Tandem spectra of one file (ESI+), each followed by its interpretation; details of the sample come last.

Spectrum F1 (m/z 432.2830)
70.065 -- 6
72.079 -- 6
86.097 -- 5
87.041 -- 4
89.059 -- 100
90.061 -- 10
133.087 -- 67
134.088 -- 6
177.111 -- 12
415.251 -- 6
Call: [M+NH4]+ of C18H38O10, probably Nonaethylene glycol, OCCOCCOCCOCCOCCOCCOCCOCCOCCO. It comes off at 520 s.
Chance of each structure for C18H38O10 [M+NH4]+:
- Nonaethylene glycol, OCCOCCOCCOCCOCCOCCOCCOCCOCCO, p=0.85
- none of these, p=0.15
Assigned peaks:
- 177.111 C8H17O4+
- 133.087 C6H13O3+
- 89.059 C4H9O2+

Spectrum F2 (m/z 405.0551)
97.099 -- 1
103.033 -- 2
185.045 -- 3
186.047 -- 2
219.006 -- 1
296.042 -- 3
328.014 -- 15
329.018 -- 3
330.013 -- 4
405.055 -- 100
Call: Ion C24H18ClS2+, likely [M]+ of C24H18ClS2; structure open. It comes off at 848 s.
Chance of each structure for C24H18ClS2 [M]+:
- Clc1ccc(Sc2ccc([S+](c3ccccc3)c3ccccc3)cc2)cc1 (in silico), p=0.15
- (4-chlorophenyl)-phenyl-(4-phenylsulfanylphenyl)sulfanium, Clc1ccc([S+](c2ccccc2)c2ccc(Sc3ccccc3)cc2)cc1, p=0.06
- none of these, p=0.79
Assigned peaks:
- 405.055 C24H18ClS2+ (precursor)
- 328.014 C18H13ClS2+•
- 296.042 C18H13ClS+•

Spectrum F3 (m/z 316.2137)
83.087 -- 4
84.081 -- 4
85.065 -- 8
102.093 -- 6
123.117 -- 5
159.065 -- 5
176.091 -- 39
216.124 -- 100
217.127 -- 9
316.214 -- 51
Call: [M+H]+ of C16H29NO5; best candidate, uncertain: COC(=O)CCC(=O)OCCN1C(C)(C)CC(O)CC1(C)C. It comes off at 458 s.
Chance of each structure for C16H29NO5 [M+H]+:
- COC(=O)CCC(=O)OCCN1C(C)(C)CC(O)CC1(C)C, p=0.62
- C=C(CC(=O)OC)OOCCN1C(C)(C)CC(O)CC1(C)C, p=0.06
- COC(=O)CCC(=O)OCCN1C(C)(C)CCC(O)C1(C)C, p=0.03
- none of these, p=0.29
Assigned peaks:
- 316.214 C16H30NO5+ (precursor)
- 216.124 C10H18NO4+ (C6H12O lost)
- 176.091 C7H14NO4+ (C9H16O lost)
- 159.065 C7H11O4+ (C9H19NO lost)
- 123.117 C9H15+ (C7H15NO5 lost)
- 85.065 C5H9O+

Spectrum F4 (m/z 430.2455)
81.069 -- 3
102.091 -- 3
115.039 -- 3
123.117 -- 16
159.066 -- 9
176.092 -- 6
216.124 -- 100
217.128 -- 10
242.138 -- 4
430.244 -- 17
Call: [M+H]+ of C21H35NO8, probably COC(=O)CCC(=O)OCCN1C(C)(C)CC(OC(=O)CCC(=O)OC)CC1(C)C. It comes off at 598 s.
Chance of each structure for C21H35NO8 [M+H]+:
- COC(=O)CCC(=O)OCCN1C(C)(C)CC(OC(=O)CCC(=O)OC)CC1(C)C, p=0.78
- none of these, p=0.22
Assigned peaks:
- 430.244 C21H36NO8+ (precursor)
- 216.124 C10H18NO4+
- 176.092 C7H14NO4+
- 159.066 C7H11O4+
- 123.117 C9H15+

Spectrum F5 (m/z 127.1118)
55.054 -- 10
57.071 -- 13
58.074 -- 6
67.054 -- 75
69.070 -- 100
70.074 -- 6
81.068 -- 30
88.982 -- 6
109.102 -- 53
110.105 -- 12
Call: Ion formula probably C8H15O+. Another ion of the same compound would help confirm this. It comes off at 596 s.
Assigned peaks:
- 109.102 C8H13+ (H2O lost)
- 69.070 C5H9+ (C3H6O lost)
- 67.054 C5H7+ (C3H8O lost)
- 55.054 C4H7+ (C4H8O lost)

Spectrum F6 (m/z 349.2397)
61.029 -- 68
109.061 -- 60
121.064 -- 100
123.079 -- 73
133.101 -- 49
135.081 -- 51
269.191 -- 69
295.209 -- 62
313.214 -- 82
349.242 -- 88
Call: Candidate ion formulas, none certain: C21H33O4+ (score 0.72, explains 62%). Top candidate: [M+H]+ of C21H32O4. Under C21H33O4+: peaks explained: 313.214 C21H29O2+, 269.191 C19H25O+, 135.081 C9H11O+, 133.101 C10H13+, 123.079 C8H11O+, 121.064 C8H9O+, 61.029 C2H5O2+. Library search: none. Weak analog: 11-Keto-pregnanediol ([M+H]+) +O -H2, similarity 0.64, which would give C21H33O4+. It comes off at 733 s.

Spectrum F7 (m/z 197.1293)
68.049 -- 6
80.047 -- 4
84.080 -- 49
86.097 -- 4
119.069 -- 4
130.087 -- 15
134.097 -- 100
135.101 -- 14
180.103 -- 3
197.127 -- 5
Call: [M+H]+ of C10H16N2O2; best candidate, uncertain: alpha-Amino-1H-pyrrole-1-hexanoic acid, NC(CCCCn1cccc1)C(=O)O. Class: Carboxylic acids and derivatives. It comes off at 436 s.
Chance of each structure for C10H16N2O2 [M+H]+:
- alpha-Amino-1H-pyrrole-1-hexanoic acid, NC(CCCCn1cccc1)C(=O)O, p=0.70
- none of these, p=0.30
Assigned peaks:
- 197.127 C10H17N2O2+ (precursor)
- 134.097 C9H12N+ (CH5NO2 lost)
- 130.087 C6H12NO2+ (C4H5N lost)
- 84.080 C5H10N+ (C5H7NO2 lost)
- 68.049 C4H6N+ (C6H11NO2 lost)

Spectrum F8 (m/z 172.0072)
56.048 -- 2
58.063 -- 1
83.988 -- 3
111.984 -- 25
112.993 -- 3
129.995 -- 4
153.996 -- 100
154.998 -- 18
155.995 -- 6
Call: Ion formula probably C6H6NO3S+. Another ion of the same compound would help confirm this. It comes off at 493 s.
Assigned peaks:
- 153.996 C6H4NO2S+ (H2O lost)
- 129.995 C4H4NO2S+ (C2H2O lost)

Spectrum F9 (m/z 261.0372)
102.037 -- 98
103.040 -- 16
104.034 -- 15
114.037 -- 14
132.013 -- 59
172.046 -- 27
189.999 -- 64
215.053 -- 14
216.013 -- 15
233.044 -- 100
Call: Ion formula probably C9H13N2O3S2+. It comes off at 545 s.

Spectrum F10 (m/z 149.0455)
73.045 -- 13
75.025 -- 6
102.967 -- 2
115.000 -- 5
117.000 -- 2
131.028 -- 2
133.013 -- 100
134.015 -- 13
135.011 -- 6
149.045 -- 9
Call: Candidate ion formulas, none certain: C6H13S2+ (score 0.44, explains 40%). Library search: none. It comes off at 611 s.

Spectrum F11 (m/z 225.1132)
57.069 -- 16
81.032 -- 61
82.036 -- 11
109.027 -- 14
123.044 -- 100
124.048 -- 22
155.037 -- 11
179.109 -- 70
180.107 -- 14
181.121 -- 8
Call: Ion formula probably C12H17O4+. This spectrum alone may not be enough to confirm it. It comes off at 818 s.

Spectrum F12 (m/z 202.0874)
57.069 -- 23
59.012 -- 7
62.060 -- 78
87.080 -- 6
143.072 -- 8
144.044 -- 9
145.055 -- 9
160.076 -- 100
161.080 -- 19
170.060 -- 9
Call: Ion formula probably C12H12NO2+. It comes off at 530 s.

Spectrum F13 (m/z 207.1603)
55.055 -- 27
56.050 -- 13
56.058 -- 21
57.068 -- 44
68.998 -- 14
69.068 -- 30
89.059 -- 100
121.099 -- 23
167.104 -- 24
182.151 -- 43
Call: Ion C10H23O4+, likely [M+H]+ of C10H22O4; structure open. It comes off at 653 s.

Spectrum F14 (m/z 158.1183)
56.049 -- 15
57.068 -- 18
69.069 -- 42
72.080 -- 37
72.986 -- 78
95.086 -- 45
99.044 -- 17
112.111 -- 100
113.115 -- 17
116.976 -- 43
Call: Ion formula C8H16NO2+; adduct and structure open. It comes off at 450 s.

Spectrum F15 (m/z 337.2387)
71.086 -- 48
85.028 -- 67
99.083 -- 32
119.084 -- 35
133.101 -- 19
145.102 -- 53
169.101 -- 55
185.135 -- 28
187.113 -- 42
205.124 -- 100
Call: Ion C20H33O4+, likely [M+H]+ of C20H32O4; structure open. It comes off at 826 s.
Chance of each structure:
- 13,14-dihydro-15-keto-PGF2alpha (LMFA03010027), CCCCCC(=O)CCC1C(O)CC(O)C1CC=CCCCC(=O)O as [M+H-H2O]+, p=0.18
- CCCCCC(=O)CCC1CCC(=O)C1CC=CCCCC(=O)O as [M+H]+, p=0.08
- CCCCCC(=O)CC1C(O)CC2CC(=CCCCC(=O)O)CC21 as [M+H]+, p=0.06
- none of these, p=0.68
Assigned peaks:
- 205.124 C13H17O2+ (C7H16O2 lost)
- 169.101 C13H13+ (C7H20O4 lost)
- 145.102 C11H13+ (C9H20O4 lost)
- 133.101 C10H13+
- 85.028 C4H5O2+
- 71.086 C5H11+

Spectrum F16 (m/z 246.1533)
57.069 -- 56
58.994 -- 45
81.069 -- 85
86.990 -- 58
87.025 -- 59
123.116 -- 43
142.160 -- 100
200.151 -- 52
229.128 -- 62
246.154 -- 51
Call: Ion formula C12H24NO2S+; adduct and structure open. It comes off at 797 s.

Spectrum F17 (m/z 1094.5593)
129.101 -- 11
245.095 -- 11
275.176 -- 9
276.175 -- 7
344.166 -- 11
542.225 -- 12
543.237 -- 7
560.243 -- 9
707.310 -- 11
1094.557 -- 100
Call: No confident formula. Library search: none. It comes off at 673 s.

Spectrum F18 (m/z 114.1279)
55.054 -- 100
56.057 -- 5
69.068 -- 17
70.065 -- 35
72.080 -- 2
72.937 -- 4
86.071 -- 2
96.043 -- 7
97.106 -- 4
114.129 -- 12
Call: Ion C7H16N+, likely [M+H]+ of C7H15N; structure open. It comes off at 511 s.
Assigned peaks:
- 114.129 C7H16N+ (precursor)
- 70.065 C4H8N+ (C3H8 lost)
- 55.054 C4H7+ (C3H9N lost)

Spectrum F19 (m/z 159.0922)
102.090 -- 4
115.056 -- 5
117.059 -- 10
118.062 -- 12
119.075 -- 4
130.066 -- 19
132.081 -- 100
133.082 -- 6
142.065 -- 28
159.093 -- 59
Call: Ion C10H11N2+, likely [M+H]+ of C10H10N2; structure open. A better scan would help confirm this. It comes off at 433 s.
Chance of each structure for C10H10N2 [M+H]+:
- 1,2,3,4-tetrahydropyrrolo[2,3-b]indole, c1ccc2c3c([nH]c2c1)NCC3, p=0.26
- 4-(1H-pyridin-4-ylidene)-1H-pyridine, C1=CC(=C2C=CNC=C2)C=CN1, p=0.06
- 3-(aziridin-2-yl)-1H-indole, c1ccc2c(C3CN3)c[nH]c2c1, p=0.04
- 1,2,3,4-tetrahydropyrrolo[3,4-b]indole, c1ccc2c3c([nH]c2c1)CNC3, p=0.04
- 2-(1H-indol-3-yl)ethanimine, N=CCc1c[nH]c2ccccc12, p=0.03
- none of these, p=0.57
Assigned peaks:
- 159.093 C10H11N2+ (precursor)
- 142.065 C10H8N+ (NH3 lost)
- 132.081 C9H10N+ (HCN lost)
- 130.066 C9H8N+ (CH3N lost)

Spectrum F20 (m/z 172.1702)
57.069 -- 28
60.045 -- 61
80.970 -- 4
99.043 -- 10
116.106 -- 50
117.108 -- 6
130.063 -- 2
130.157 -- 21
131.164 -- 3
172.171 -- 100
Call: [M+H]+ of C10H21NO; best candidate, uncertain: N,N-Dibutylacetamide, CCCCN(CCCC)C(C)=O. It comes off at 846 s.
Chance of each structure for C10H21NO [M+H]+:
- N,N-Dibutylacetamide, CCCCN(CCCC)C(C)=O, p=0.53
- none of these, p=0.47
Assigned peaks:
- 172.171 C10H22NO+ (precursor)
- 116.106 C6H14NO+ (C4H8 lost)
- 60.045 C2H6NO+ (C8H16 lost)
- 57.069 C4H9+ (C6H13NO lost)

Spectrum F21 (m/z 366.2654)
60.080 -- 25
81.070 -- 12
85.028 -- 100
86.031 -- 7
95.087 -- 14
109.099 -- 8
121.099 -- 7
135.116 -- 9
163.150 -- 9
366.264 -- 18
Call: Tentatively the lipid CAR 14:3 (C21H35NO4, [M+H]+). It comes off at 831 s.
Assigned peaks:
- 366.264 C21H36NO4+ (precursor)
- 135.116 C10H15+
- 85.028 C4H5O2+
- 81.070 C6H9+
- 60.080 C3H10N+

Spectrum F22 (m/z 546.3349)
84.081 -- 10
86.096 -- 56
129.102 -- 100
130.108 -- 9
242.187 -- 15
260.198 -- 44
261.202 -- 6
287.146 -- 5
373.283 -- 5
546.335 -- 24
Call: Small ions: 86.096 C5H12N+, 84.081 C5H10N+. No confident formula. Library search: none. It comes off at 641 s.

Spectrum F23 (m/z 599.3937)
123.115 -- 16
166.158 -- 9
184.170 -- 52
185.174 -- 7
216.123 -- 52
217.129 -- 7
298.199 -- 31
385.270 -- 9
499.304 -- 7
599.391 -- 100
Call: Ion formula probably C31H55N2O9+. It comes off at 501 s.
Assigned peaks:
- 599.391 C31H55N2O9+ (precursor)
- 385.270 C20H37N2O5+
- 298.199 C16H28NO4+
- 216.123 C10H18NO4+
- 184.170 C11H22NO+

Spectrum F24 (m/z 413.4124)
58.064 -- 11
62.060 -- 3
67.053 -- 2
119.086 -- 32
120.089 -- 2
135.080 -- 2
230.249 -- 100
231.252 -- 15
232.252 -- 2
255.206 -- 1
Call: Small ions: 119.086 C9H11+, 58.064 C3H8N+. Candidate ion formulas, none certain: C25H53N2O2+ (score 0.47, explains 75%). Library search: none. It comes off at 852 s.

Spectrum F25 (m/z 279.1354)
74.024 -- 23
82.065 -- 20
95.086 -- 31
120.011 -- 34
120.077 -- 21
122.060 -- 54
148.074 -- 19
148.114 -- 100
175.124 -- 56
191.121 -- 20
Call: Small ions: 95.086 C7H11+, 82.065 C5H8N+, 74.024 C2H4NO2+. No confident formula. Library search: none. It comes off at 526 s.

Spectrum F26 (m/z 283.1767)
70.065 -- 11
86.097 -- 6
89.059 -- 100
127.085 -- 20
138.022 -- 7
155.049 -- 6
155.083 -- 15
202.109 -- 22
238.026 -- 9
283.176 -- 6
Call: Small ions: 89.059 C4H9O2+, 86.097 C5H12N+, 70.065 C4H8N+. No confident formula. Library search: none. It comes off at 463 s.

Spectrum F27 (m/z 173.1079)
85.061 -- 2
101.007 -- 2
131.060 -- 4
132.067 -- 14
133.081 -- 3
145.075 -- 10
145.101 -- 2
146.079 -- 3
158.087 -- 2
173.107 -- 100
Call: Ion formula C11H13N2+; adduct and structure open. It comes off at 542 s.

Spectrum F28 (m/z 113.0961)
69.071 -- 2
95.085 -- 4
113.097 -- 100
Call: Ion C7H13O+, likely [M+H]+ of C7H12O; structure open. A better scan would help confirm this. It comes off at 483 s.
Chance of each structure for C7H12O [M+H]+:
- 2-methylcyclohexanone, CC1CCCCC1=O, p=0.23
- none of these, p=0.77
Assigned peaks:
- 113.097 C7H13O+ (precursor)
- 95.085 C7H11+ (H2O lost)
- 69.071 C5H9+ (C2H4O lost)

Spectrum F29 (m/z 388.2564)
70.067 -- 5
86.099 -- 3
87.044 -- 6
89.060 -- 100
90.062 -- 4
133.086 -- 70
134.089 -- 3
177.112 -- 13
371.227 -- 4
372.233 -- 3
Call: [M+NH4]+ of C16H34O9, probably Octaethylene glycol, OCCOCCOCCOCCOCCOCCOCCOCCO. It comes off at 504 s.
Chance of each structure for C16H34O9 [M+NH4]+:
- Octaethylene glycol, OCCOCCOCCOCCOCCOCCOCCOCCO, p=0.89
- none of these, p=0.11
Assigned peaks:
- 371.227 C16H35O9+ (NH3 lost)
- 177.112 C8H17O4+
- 133.086 C6H13O3+
- 89.060 C4H9O2+
- 87.044 C4H7O2+

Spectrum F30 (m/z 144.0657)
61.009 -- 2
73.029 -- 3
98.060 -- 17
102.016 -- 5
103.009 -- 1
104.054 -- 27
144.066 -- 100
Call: Ion formula C6H10NO3+; adduct and structure open. A better scan would help confirm this. It comes off at 452 s.

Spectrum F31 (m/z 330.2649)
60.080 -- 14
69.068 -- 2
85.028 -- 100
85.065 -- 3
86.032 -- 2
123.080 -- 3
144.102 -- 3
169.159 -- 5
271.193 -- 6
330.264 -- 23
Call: Ion C18H36NO4+, likely [M+H]+ of C18H35NO4; structure open. It comes off at 833 s.
Assigned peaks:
- 330.264 C18H36NO4+ (precursor)
- 169.159 C11H21O+ (C7H15NO3 lost)
- 85.028 C4H5O2+
- 60.080 C3H10N+

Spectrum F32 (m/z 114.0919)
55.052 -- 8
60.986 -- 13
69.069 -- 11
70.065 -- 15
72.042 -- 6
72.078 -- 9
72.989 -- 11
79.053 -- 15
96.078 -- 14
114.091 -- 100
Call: Ion formula probably C6H12NO+. A better scan would help confirm this. It comes off at 464 s.

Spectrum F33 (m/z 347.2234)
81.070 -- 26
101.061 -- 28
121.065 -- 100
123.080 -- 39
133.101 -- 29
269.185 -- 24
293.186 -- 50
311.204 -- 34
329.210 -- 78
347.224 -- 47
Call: Likely Corticosterone, CC12CCC(=O)C=C1CCC1C2C(O)CC2(C)C(C(=O)CO)CCC12 or a close isomer (C21H30O4, [M+H]+). It comes off at 803 s.

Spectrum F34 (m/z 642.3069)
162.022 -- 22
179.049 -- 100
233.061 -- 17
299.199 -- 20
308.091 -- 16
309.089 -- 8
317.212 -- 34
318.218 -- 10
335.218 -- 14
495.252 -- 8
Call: Ion C30H48N3O10S+, likely [M+H]+ of C30H47N3O10S; structure open. It comes off at 725 s.
Chance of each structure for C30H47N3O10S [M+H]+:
- prostaglandin A2-S-(R)-glutathione, CCCCCC(O)C=CC1C(SCC(NC(=O)CCC(N)C(=O)O)C(=O)NCC(=O)O)CC(=O)C1CC=CCCCC(=O)O, p=0.14
- prostaglandin J2-S-(S)-glutathione, CCCCCC(O)C=CC1C(=O)CC(SCC(NC(=O)CCC(N)C(=O)O)C(=O)NCC(=O)O)C1CC=CCCCC(=O)O, p=0.10
- CCCCCC(=O)CC(SCC(NC(=O)CCC(N)C(=O)O)C(=O)NCC(=O)O)C1C(=O)CCC1CC=CCCCC(=O)O (in silico), p=0.03
- none of these, p=0.73
Assigned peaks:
- 335.218 C15H31N2O6+
- 299.199 C20H27O2+
- 162.022 C5H8NO3S+

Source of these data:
Organism or sample type: Homo sapiens
Instrument: 6545 Q-TOF LC/MS
Material: lung cancer cell lysate
Strain: A549
Project: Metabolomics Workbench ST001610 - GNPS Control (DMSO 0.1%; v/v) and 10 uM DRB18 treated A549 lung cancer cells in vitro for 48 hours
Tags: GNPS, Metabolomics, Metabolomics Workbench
